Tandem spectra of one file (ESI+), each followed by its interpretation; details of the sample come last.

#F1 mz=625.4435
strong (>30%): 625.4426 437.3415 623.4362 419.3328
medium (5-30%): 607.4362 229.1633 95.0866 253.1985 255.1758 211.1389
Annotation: Ion formula probably C39H61O6+. This scan alone may not settle the call. Eluted at 7.3 min.

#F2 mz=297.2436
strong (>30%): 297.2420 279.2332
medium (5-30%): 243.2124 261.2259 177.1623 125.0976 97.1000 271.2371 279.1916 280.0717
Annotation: Ion formula probably C18H33O3+. Eluted at 7.4 min.

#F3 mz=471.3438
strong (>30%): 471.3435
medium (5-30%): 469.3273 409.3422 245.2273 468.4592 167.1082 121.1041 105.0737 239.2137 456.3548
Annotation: Ion formula probably C30H47O4+. This scan alone may not settle the call. Eluted at 7.4 min.

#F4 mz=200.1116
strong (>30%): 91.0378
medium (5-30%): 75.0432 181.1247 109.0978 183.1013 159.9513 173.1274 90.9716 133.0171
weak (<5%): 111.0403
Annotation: Ion formula probably C6H18NO6+. The call may need more than this one scan. (p = 0.64). Eluted at 7.5 min.
Peak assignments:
  91.0378 C3H7O3+
  75.0432 C3H7O2+

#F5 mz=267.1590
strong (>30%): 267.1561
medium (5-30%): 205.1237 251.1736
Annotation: Ion formula probably C15H23O4+. This scan alone may not settle the call. Eluted at 7.6 min.

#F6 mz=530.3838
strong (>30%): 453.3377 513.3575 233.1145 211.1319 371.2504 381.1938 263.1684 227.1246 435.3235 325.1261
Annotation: Ion formula C32H52NO5+; adduct and structure open. Eluted at 7.7 min.

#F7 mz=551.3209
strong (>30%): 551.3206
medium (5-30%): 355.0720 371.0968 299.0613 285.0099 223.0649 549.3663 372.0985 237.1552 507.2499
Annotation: Ion formula probably C25H52NaO9S+. This scan alone may not settle the call. Eluted at 7.7 min.

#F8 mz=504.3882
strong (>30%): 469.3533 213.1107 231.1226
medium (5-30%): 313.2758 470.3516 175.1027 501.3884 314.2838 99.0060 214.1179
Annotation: Mass differences fit H2O + NH3 to 469.3533. Eluted at 7.7 min.

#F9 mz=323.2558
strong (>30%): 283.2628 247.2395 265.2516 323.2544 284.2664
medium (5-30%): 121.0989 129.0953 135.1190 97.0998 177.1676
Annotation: Ion formula probably C18H36NaO3+. (p = 0.85). Eluted at 7.8 min.
Peak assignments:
  323.2544 C18H36NaO3+ (precursor)
  283.2628 C18H35O2+
  97.0998 C7H13+

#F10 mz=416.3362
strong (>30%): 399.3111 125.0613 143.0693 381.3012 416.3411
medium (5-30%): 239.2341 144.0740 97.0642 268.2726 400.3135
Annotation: Ion formula probably C23H46NO5+. Another ion of the same compound would help confirm this. (p = 0.64). Eluted at 7.8 min.
Peak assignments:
  416.3411 C23H46NO5+ (precursor)
  399.3111 C23H43O5+
  381.3012 C23H41O4+
  143.0693 C7H11O3+
  97.0642 C6H9O+

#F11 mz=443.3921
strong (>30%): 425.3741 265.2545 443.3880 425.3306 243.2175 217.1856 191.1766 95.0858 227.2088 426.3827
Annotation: By mass alone: 95.0858 C7H11+. Eluted at 7.8 min.

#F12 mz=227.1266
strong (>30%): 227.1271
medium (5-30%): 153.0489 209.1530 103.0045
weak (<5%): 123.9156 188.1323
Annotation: Ion formula C12H19O4+; adduct and structure open. Possibly formed in the source. Eluted at 7.9 min.

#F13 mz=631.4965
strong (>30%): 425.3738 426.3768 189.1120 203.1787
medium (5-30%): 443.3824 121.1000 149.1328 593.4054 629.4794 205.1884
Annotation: Ion formula probably C39H67O6+. This scan alone may not settle the call. Eluted at 7.9 min.

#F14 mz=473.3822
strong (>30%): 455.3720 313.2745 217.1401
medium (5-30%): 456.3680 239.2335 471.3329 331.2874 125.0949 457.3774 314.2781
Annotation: Ion formula probably C27H53O6+. Eluted at 7.9 min.
Peak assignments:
  455.3720 C27H51O5+
  313.2745 C19H37O3+
  125.0949 C8H13O+

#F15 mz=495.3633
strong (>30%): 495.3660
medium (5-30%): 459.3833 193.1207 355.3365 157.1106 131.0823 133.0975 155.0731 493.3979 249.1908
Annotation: Ion formula C27H52NaO6+; adduct and structure open. Another ion of the same compound would help confirm this. Eluted at 7.9 min.

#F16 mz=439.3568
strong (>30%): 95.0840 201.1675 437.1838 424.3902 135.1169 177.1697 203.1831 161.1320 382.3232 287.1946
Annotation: Ion formula C30H47O2+; adduct and structure open. Some main peaks are unassigned, so the spectrum may be mixed. Eluted at 7.9 min.

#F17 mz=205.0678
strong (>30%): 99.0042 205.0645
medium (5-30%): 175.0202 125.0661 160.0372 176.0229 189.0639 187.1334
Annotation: Ion formula probably C6H14NaO6+. (p = 0.73). Eluted at 7.9 min.
Peak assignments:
  175.0202 C4H8NaO6+
  99.0042 C2H4NaO3+

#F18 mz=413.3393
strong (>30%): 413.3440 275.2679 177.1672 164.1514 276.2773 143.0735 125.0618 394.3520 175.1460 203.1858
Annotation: Ion formula probably C28H45O2+. This scan alone may not settle the call. Some main peaks are unassigned, so the spectrum may be mixed. Eluted at 8.0 min.

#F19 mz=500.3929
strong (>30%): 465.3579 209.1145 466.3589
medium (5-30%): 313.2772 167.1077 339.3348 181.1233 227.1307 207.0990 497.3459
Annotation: Ion formula probably C28H54NO6+. (p = 0.60). Eluted at 8.2 min.
Peak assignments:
  465.3579 C28H49O5+
  181.1233 C11H17O2+
  167.1077 C10H15O2+

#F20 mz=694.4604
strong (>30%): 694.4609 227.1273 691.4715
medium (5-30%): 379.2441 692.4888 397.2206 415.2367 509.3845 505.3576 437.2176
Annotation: Not annotated. Eluted at 8.3 min.

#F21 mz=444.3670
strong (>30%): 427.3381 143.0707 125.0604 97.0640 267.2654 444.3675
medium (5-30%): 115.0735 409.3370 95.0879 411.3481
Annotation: Ion formula probably C25H50NO5+. Another ion of the same compound would help confirm this. (p = 0.66). Eluted at 8.3 min.
Peak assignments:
  444.3675 C25H50NO5+ (precursor)
  427.3381 C25H47O5+
  143.0707 C7H11O3+
  125.0604 C7H9O2+
  97.0640 C6H9O+

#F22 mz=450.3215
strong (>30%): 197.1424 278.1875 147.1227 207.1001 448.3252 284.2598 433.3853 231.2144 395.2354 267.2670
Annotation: Ion formula probably C26H44NO5+. This scan alone may not settle the call. Eluted at 8.3 min.

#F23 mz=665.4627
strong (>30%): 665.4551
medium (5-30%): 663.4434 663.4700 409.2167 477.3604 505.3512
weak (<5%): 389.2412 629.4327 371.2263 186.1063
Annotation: Ion formula probably C36H66NaO9+. Another ion of the same compound would help confirm this. Eluted at 8.3 min.

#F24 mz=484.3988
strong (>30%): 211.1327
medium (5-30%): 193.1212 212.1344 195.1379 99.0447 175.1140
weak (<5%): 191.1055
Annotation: C28H54NO5+; most likely C28H50O5 as [M+NH4]+. No structure assigned. (p = 0.83). Eluted at 8.4 min.
Peak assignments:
  211.1327 C12H19O3+
  195.1379 C12H19O2+
  193.1212 C12H17O2+
  99.0447 C5H7O2+

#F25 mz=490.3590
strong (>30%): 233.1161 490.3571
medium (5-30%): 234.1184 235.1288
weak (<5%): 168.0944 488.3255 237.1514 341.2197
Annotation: Ion formula probably C30H49O5+. The selected precursor is its M+1 isotope peak. (p = 0.74). Eluted at 8.4 min.

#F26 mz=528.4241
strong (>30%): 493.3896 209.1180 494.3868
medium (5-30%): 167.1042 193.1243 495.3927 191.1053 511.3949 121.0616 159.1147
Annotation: Ion formula probably C30H58NO6+. (p = 0.60). Eluted at 8.6 min.
Peak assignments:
  511.3949 C30H55O6+
  494.3868 C29H52NO5+
  493.3896 C30H53O5+
  209.1180 C12H17O3+
  191.1053 C12H15O2+

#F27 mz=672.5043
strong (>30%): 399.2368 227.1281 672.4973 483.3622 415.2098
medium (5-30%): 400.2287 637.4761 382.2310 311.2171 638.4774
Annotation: Unassigned. Eluted at 8.6 min.

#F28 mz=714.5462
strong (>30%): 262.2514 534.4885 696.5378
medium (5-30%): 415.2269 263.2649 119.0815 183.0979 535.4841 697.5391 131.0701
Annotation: A weak lead: HexCer 34:2;O3, C40H75NO9, [M+H]+. This scan alone may not settle the call. (p = 0.66). Eluted at 8.7 min.
Peak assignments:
  696.5378 C40H74NO8+
  535.4841 C38H63O+
  534.4885 C34H64NO3+
  262.2514 C18H32N+
  131.0701 C6H11O3+

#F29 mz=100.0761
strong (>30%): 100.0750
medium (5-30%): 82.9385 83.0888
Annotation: Ion formula probably C5H10NO+. Possibly formed in the source. Eluted at 8.7 min.

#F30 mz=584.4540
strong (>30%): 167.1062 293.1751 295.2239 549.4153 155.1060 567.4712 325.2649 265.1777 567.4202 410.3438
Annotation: Mass differences fit H2O + NH3 to 549.4153. Eluted at 8.7 min.

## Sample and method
Instrument: maXis
Study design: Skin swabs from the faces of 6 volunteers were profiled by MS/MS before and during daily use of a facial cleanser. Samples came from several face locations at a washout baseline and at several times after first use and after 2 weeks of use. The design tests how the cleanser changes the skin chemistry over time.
Run type: blank
Study: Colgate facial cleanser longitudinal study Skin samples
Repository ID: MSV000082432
